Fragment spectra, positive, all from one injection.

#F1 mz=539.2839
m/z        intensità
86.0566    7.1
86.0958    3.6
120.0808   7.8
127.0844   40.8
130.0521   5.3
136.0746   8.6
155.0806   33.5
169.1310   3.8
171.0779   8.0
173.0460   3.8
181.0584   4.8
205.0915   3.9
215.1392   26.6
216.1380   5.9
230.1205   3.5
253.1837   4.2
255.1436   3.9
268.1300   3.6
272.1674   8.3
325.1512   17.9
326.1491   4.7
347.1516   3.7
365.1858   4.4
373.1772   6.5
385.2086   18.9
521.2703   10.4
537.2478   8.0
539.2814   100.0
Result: C24H39N6O8+; most likely C24H38N6O8 as [M+H]+. No structure assigned. Likely class: Polypeptides. A better scan would help confirm this. RT = 1.2 min.
Peak formulas, by exact mass: 86.0958 C5H12N+ | 130.0521 C8H6N2+• | 136.0746 C8H10NO+ | 155.0806 C7H11N2O2+ | 171.0779 C10H9N3+• | 173.0460 C8H5N4O+ | 205.0915 C6H13N4O4+ | 215.1392 C10H19N2O3+ | 216.1380 C14H18NO+ | 326.1491 C20H22O4+• | 365.1858 C22H25N2O3+ | 521.2703 C24H37N6O7+ | 539.2814 C24H39N6O8+ (precursor)
Candidates for C24H38N6O8 [M+H]+, with the chance of each: CC(C)C(NC(=O)C1CCCN1C(=O)CNC(=O)C1CC(O)CN1C(=O)C1CCCN1C(=O)CN)C(=O)O (in silico) 0.19 | something else 0.81

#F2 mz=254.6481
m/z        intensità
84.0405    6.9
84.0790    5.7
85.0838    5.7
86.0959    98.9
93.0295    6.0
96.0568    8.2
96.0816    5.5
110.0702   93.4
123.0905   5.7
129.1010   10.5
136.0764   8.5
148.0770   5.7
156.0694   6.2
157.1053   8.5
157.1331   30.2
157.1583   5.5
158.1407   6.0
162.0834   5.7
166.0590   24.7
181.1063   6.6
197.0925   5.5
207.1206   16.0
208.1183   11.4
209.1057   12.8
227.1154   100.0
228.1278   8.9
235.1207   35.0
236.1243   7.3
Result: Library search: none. No confident formula. RT = 1.3 min

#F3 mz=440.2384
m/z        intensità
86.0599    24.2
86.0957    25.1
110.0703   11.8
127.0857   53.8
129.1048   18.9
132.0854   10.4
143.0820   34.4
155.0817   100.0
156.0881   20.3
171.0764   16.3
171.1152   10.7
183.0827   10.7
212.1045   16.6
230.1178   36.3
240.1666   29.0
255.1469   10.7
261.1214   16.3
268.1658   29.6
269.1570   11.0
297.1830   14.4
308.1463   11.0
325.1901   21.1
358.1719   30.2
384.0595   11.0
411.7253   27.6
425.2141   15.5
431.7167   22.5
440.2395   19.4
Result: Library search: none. No confident formula. By mass alone: 86.0957 C5H12N+, 86.0599 C4H8NO+. Possible markers: 86.0957 (leucine or isoleucine immonium). RT = 1.4 min

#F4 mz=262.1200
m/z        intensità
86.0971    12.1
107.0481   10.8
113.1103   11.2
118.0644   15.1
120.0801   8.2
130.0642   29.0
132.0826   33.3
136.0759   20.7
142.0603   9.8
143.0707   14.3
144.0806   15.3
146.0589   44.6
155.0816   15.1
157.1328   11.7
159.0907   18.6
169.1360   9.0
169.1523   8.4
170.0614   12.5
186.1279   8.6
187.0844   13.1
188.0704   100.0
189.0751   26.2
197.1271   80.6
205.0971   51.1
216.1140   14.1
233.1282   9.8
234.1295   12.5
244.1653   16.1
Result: Likely Glycyl-tryptophan, NCC(=O)NC(Cc1c[nH]c2ccccc12)C(=O)O or a close isomer (C13H15N3O3, [M+H]+). A better scan would help confirm this. RT = 1.4 min.
Peak formulas, by exact mass: 86.0971 C5H12N+ | 107.0481 C7H7O+ | 118.0644 C8H8N+ | 130.0642 C9H8N+ | 136.0759 C8H10NO+ | 142.0603 C5H8N3O2+ | 143.0707 C7H11O3+ | 144.0806 C10H10N+ | 146.0589 C9H8NO+ | 155.0816 C7H11N2O2+ | 159.0907 C10H11N2+ | 188.0704 C11H10NO2+ | 205.0971 C11H13N2O2+ | 216.1140 C12H14N3O+
Candidates for C13H15N3O3 [M+H]+, with the chance of each: Glycyl-tryptophan, NCC(=O)NC(Cc1c[nH]c2ccccc12)C(=O)O 0.72 | something else 0.28

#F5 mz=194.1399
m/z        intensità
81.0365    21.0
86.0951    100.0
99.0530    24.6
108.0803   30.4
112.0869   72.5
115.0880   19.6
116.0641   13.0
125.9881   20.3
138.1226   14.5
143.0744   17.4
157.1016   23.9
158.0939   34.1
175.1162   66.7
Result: Ion formula probably C8H20NO4+. A better scan would help confirm this. RT = 1.3 min.
Peak formulas, by exact mass: 86.0951 C5H12N+ | 108.0803 C7H10N+

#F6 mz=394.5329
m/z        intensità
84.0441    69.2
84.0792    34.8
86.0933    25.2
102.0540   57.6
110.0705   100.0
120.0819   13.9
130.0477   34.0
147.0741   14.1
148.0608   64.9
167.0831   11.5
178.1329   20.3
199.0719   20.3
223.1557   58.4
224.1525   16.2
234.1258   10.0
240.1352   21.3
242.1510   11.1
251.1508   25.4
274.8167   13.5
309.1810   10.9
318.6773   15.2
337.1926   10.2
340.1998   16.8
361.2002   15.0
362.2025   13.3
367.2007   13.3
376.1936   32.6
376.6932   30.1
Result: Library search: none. No confident formula. By mass alone: 102.0540 C4H8NO2+, 84.0792 C5H10N+, 84.0441 C4H6NO+. Possible markers: 84.0792 (lysine or pipecolate immonium), 84.0441 (glutamate or glutamine fragment). RT = 1.2 min

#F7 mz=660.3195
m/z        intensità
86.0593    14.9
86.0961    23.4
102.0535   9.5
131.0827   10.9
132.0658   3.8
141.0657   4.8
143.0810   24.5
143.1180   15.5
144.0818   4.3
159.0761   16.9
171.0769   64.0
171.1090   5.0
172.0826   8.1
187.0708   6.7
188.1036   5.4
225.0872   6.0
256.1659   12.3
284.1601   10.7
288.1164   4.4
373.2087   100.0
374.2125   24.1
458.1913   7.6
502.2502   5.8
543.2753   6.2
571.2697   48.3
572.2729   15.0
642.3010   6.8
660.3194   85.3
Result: Ion formula probably C27H46N7O12+. RT = 1.3 min.
Peak formulas, by exact mass: 86.0593 C4H8NO+ | 86.0961 C5H12N+ | 141.0657 C6H9N2O2+ | 143.0810 C6H11N2O2+ | 143.1180 C7H15N2O+ | 159.0761 C6H11N2O3+ | 171.0769 C7H11N2O3+ | 543.2753 C23H39N6O9+ | 571.2697 C24H39N6O10+ | 660.3194 C27H46N7O12+ (precursor)

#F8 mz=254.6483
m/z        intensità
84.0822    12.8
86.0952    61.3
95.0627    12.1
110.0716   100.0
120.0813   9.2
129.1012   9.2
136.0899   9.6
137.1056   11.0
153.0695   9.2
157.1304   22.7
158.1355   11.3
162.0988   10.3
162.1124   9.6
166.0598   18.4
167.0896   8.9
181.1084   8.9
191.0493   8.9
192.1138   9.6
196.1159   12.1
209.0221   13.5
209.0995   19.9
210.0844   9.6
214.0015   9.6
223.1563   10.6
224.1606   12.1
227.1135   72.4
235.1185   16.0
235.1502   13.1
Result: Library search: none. No confident formula. RT = 1.2 min

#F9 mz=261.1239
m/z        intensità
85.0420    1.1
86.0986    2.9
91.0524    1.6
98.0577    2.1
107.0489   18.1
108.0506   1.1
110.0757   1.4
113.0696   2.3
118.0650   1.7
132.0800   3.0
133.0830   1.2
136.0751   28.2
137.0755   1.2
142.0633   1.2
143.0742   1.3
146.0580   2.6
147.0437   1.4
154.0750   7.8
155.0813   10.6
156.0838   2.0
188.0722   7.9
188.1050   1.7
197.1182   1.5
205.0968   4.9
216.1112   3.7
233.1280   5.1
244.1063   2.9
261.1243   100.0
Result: Likely cyclo(tyrosyl-prolyl), O=C1NC(Cc2ccc(O)cc2)C(=O)N2CCCC12 or a close isomer (C14H16N2O3, [M+H]+). Likely class: Carboxylic acids and derivatives. RT = 1.4 min.
Peak formulas, by exact mass: 107.0489 C7H7O+ | 113.0696 C5H9N2O+ | 118.0650 C8H8N+ | 132.0800 C9H10N+ | 136.0751 C8H10NO+ | 147.0437 C9H7O2+ | 155.0813 C7H11N2O2+ | 188.1050 C12H14NO+ | 205.0968 C11H13N2O2+ | 233.1280 C13H17N2O2+ | 261.1243 C14H17N2O3+ (precursor)
Candidates for C14H16N2O3 [M+H]+, with the chance of each: cyclo(tyrosyl-prolyl), O=C1NC(Cc2ccc(O)cc2)C(=O)N2CCCC12 0.79 | something else 0.21

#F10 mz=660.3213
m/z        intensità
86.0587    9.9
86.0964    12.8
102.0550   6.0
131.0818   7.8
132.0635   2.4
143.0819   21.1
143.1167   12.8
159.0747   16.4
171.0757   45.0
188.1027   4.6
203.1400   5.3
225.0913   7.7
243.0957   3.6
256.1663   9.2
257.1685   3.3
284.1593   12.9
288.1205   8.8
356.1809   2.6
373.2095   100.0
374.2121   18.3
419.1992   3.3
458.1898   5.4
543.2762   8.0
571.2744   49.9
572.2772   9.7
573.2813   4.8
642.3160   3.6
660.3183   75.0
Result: Ion formula probably C27H46N7O12+. RT = 1.3 min.
Peak formulas, by exact mass: 86.0964 C5H12N+ | 102.0550 C4H8NO2+ | 131.0818 C5H11N2O2+ | 143.0819 C6H11N2O2+ | 143.1167 C7H15N2O+ | 171.0757 C7H11N2O3+ | 188.1027 C7H14N3O3+ | 225.0913 C15H13O2+ | 458.1898 C18H28N5O9+ | 543.2762 C23H39N6O9+ | 660.3183 C27H46N7O12+ (precursor)

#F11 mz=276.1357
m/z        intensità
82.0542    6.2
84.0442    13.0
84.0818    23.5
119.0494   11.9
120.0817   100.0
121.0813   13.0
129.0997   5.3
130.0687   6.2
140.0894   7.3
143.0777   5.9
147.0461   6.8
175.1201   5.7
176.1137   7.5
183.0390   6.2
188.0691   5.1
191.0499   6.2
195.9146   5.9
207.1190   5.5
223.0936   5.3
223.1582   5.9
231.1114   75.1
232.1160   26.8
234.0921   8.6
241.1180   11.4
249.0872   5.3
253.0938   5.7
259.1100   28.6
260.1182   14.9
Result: Ion formula C14H18N3O3+; adduct and structure open. A better scan would help confirm this. RT = 1.2 min

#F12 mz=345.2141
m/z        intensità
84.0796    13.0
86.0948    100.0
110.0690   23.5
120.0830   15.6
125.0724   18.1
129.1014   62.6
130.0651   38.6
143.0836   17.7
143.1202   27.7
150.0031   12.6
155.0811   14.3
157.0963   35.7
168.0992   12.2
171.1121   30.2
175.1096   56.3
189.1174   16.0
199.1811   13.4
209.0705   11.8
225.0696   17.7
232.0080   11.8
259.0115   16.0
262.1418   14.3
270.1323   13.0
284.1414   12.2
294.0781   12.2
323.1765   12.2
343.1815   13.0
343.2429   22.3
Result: Ion formula probably C15H29N4O5+. A better scan would help confirm this. RT = 1.3 min.
Peak formulas, by exact mass: 84.0796 C5H10N+ | 130.0651 C9H8N+ | 155.0811 C7H11N2O2+ | 157.0963 C7H13N2O2+ | 168.0992 C7H12N4O+• | 171.1121 C8H15N2O2+ | 175.1096 C10H13N3+• | 199.1811 C11H23N2O+ | 270.1323 C13H20NO5+

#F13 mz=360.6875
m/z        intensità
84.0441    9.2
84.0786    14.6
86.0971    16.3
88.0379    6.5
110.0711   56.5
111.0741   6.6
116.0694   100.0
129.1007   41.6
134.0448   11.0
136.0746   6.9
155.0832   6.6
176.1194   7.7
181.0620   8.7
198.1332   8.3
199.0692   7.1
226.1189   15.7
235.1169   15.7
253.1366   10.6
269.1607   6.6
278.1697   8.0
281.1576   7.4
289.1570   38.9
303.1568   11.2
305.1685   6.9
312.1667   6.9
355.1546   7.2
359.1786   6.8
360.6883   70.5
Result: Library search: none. No confident formula. By mass alone: 116.0694 C5H10NO2+, 88.0379 C3H6NO2+, 86.0971 C5H12N+, 84.0441 C4H6NO+. Possible markers: 86.0971 (leucine or isoleucine immonium). RT = 1.3 min

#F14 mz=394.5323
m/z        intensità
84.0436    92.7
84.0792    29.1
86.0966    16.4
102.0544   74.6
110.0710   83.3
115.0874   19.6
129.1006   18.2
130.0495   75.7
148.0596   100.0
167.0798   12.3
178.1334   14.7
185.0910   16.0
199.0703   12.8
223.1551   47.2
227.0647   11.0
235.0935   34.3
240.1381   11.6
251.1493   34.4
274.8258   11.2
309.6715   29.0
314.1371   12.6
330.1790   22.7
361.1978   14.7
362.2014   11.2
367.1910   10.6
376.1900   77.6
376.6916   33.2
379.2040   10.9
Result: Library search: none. No confident formula. By mass alone: 130.0495 C5H8NO3+, 115.0874 C5H11N2O+, 102.0544 C4H8NO2+, 86.0966 C5H12N+, 84.0792 C5H10N+. Possible markers: 86.0966 (leucine or isoleucine immonium), 84.0792 (lysine or pipecolate immonium). RT = 1.2 min

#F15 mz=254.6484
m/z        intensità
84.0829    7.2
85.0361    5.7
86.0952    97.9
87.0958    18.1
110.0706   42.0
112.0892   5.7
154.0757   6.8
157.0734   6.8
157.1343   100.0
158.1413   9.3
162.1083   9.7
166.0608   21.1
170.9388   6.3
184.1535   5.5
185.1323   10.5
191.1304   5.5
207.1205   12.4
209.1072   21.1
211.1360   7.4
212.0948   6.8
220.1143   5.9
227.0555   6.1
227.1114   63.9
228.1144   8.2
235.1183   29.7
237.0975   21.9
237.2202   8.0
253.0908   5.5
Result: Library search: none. No confident formula. RT = 1.3 min

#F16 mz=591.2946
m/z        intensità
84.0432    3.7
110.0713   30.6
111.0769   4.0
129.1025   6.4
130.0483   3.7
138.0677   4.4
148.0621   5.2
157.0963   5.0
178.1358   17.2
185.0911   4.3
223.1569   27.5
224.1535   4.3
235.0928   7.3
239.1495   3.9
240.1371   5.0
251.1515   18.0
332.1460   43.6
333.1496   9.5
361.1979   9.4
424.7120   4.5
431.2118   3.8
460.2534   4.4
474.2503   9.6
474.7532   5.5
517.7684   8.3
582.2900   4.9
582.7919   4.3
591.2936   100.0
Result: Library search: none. No confident formula. RT = 1.3 min

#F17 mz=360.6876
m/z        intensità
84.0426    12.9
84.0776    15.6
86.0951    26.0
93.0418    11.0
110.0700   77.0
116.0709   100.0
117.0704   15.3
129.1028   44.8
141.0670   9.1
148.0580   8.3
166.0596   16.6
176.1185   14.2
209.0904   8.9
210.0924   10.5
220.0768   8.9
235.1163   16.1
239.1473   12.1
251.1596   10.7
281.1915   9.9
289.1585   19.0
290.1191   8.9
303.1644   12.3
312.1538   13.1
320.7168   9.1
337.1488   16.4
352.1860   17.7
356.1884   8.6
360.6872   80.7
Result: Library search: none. No confident formula. By mass alone: 117.0704 C9H9+, 116.0709 C5H10NO2+, 86.0951 C5H12N+. Possible markers: 86.0951 (leucine or isoleucine immonium). RT = 1.3 min

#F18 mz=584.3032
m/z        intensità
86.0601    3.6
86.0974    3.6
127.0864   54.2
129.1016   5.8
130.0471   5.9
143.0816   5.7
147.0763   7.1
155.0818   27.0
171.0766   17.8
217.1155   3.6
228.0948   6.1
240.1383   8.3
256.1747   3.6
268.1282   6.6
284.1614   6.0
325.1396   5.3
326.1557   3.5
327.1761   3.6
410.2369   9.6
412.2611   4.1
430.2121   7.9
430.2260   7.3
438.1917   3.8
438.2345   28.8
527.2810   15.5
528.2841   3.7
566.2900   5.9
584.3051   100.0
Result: C25H42N7O9+; most likely C25H41N7O9 as [M+H]+. No structure assigned. A better scan would help confirm this. RT = 1.4 min.
Peak formulas, by exact mass: 86.0601 C4H8NO+ | 127.0864 C6H11N2O+ | 143.0816 C6H11N2O2+ | 147.0763 C5H11N2O3+ | 155.0818 C7H11N2O2+ | 171.0766 C7H11N2O3+ | 240.1383 C16H18NO+ | 256.1747 C11H22N5O2+ | 325.1396 C15H21N2O6+ | 438.1917 C14H28N7O9+ | 438.2345 C20H32N5O6+ | 527.2810 C23H39N6O8+ | 566.2900 C25H40N7O8+ | 584.3051 C25H42N7O9+ (precursor)

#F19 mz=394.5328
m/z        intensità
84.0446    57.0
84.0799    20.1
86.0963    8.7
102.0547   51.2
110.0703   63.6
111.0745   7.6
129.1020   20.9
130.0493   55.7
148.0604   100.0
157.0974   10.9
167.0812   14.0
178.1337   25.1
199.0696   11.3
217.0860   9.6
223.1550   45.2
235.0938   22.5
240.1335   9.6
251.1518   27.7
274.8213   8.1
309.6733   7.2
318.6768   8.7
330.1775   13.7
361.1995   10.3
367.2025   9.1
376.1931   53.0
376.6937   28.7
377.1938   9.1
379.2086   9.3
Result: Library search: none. No confident formula. By mass alone: 130.0493 C5H8NO3+, 102.0547 C4H8NO2+, 86.0963 C5H12N+, 84.0799 C5H10N+, 84.0446 C4H6NO+. Possible markers: 84.0799 (lysine or pipecolate immonium), 84.0446 (glutamate or glutamine fragment). RT = 1.3 min

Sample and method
Species named by the depositors: Homo sapiens
Mass spectrometer: maXis
Study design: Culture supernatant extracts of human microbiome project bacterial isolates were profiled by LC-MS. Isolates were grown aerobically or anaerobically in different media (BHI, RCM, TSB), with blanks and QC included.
Sample: medium: brain heart infusion broth; extract: SPE, 100% methanol elution; material: culture supernatant; method: C18 reverse phase, positive ESI, maXis Impact HD; setting: aerobic
Title: HMP cultures full set
